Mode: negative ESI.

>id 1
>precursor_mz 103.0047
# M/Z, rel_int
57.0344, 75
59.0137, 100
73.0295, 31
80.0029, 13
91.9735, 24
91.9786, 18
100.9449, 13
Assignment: No confident match or formula. The spectrum may be mixed. RT = 184 s Collision energy 53.

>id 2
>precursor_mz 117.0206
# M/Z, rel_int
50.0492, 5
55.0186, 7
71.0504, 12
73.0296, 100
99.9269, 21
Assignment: No annotation. RT = 186 s Collision energy 53.

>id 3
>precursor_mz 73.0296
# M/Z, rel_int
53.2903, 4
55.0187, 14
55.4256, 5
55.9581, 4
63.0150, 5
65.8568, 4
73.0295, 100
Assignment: Ion formula probably C3H5O2-. RT = 186 s Collision energy 53.

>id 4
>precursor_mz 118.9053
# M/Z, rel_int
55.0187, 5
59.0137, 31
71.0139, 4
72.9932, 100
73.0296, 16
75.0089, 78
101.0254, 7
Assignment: Unknown. The spectrum may be mixed. RT = 187 s Collision energy 53.

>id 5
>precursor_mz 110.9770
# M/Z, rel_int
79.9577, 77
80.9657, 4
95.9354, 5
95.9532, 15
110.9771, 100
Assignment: Likely inorganic or metal-containing ion. RT = 193 s Collision energy 53.

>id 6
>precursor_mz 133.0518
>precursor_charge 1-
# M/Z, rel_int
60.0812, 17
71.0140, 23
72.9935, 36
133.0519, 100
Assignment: Ion formula probably C6H5N4-. RT = 193 s Collision energy 53.

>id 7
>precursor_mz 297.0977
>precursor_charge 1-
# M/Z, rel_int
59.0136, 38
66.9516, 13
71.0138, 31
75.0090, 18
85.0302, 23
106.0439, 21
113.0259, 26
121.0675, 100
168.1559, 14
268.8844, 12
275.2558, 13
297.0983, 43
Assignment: C14H17O7-; most likely C14H18O7 as [M-H]-. No structure assigned. Some main peaks are unassigned, so the spectrum may be mixed. RT = 193 s Collision energy 53.

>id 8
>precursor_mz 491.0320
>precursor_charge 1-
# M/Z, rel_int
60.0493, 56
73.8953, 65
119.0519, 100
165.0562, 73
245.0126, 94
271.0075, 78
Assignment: Ion formula probably C18H19O12S2-. This ion alone may not settle the call. RT = 196 s Collision energy 53.
Assigned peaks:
- 165.0562 = C9H9O3-
- 245.0126 = C9H9O6S-

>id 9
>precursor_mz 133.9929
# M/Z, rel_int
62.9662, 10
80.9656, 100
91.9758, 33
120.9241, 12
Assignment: Likely inorganic or metal-containing ion. RT = 196 s Collision energy 53.

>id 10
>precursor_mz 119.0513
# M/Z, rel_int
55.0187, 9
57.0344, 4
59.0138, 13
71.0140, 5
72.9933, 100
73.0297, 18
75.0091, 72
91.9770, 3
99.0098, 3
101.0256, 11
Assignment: No annotation. The spectrum may be mixed. RT = 196 s Collision energy 53.

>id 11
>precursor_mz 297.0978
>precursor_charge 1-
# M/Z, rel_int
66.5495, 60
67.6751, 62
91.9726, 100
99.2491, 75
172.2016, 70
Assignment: Ion formula probably C14H17O7-. This scan alone may not settle the call. Some main peaks are unassigned, so the spectrum may be mixed. RT = 196 s Collision energy 53.

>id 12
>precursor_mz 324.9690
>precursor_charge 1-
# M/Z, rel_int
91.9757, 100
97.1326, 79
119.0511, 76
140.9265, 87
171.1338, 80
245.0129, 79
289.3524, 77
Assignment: Ion formula C9H9O9S2-; adduct and structure open. This scan alone may not settle the call. Some main peaks are unassigned, so the spectrum may be mixed. RT = 197 s Collision energy 53.

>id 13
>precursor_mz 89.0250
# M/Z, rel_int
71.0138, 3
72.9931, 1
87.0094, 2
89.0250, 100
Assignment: C3H5O3-; most likely C3H6O3 as [M-H]-. No structure assigned. RT = 199 s Collision energy 53.
Assigned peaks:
- 71.0138 = C3H3O2- (loss of H2O)
- 72.9931 = C2HO3- (loss of CH4)
- 89.0250 = C3H5O3- (precursor)
Possible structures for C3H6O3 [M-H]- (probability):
- Lactic acid, CC(O)C(=O)O, p=12%
- 1,1-dihydroxypropan-2-one, CC(=O)C(O)O, p=8%
- Dihydroxyacetone, O=C(CO)CO, p=6%
- prop-2-ene-1,1,2-triol, C=C(O)C(O)O, p=5%
- 3,3-dihydroxypropanal, O=CCC(O)O, p=4%
- none of these, p=65%

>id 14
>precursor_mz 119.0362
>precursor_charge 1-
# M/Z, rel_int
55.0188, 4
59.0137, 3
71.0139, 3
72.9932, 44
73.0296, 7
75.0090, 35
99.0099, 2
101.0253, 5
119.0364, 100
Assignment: Losses from the precursor: H2O to 101.0253. RT = 199 s Collision energy 53.

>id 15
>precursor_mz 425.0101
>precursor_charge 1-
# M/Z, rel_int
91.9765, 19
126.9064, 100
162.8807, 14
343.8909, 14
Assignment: Likely inorganic or metal-containing ion. RT = 199 s Collision energy 53.

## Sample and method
Organism or sample type: Rattus norvegicus
Acquired on: Thermo Q Exactive Orbitrap
Sample metadata: health: chronic social isolation (depression model); dose: 15 mg/kg/day; time: 3 weeks treatment; material: serum; treatment: fluoxetine; group: Chronic social isolation
Dataset: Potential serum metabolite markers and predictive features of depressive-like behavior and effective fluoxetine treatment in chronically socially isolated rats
